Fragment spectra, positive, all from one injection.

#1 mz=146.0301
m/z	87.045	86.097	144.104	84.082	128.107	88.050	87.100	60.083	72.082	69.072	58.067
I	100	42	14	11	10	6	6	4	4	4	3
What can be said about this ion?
No confident formula. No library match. tR 15 s.

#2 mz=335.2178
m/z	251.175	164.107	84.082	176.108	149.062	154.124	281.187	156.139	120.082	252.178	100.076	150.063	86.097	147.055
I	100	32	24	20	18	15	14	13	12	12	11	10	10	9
ann	C14H23N2O2+	C10H14NO+	C5H10N+	C11H14NO+	C9H9O2+	C9H16NO+	C15H25N2O3+	C9H18NO+	C8H10N+	-	C5H10NO+	-	C5H12N+	C8H7N2O+
Best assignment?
Ion C15H31N2O6+, likely [M+H]+ of C15H30N2O6; structure open. (p = 0.81). tR 32 s.
Structure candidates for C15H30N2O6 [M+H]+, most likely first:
CCCC(=O)NCCCCCNCC(=O)C(O)C(O)C(O)CO (in silico) (12%)
none of these (88%)

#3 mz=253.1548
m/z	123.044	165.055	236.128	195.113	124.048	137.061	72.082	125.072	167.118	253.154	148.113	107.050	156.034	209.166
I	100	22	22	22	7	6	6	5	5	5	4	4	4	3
ann	C7H7O2+	C9H9O3+	C13H18NO3+	C10H15N2O2+	-	C8H9O2+	C4H10N+	C6H9N2O+	C9H15N2O+	precursor	-	-	-	-
Best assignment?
Tentatively N-(4-aminobutyl)-3-(3,4-dihydroxyphenyl)propanimidic acid, NCCCCNC(=O)CCc1ccc(O)c(O)c1 (C13H20N2O3, [M+H]+). Class: Phenols. (p = 0.70). tR 32 s.
Structure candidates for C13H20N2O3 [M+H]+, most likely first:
N-(4-aminobutyl)-3-(3,4-dihydroxyphenyl)propanimidic acid, NCCCCNC(=O)CCc1ccc(O)c(O)c1 (70%)
none of these (30%)

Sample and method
Sample origin: Homo sapiens
MS platform: impact
Study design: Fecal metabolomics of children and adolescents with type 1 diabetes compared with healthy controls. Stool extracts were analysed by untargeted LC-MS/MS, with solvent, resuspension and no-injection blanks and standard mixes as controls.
This injection: extract: methanol-water (1:1); method: C18 reverse phase, positive ESI, Bruker Maxis Impact; clinical group: healthy; material: feces
Study: SEED Grants - - Fecal
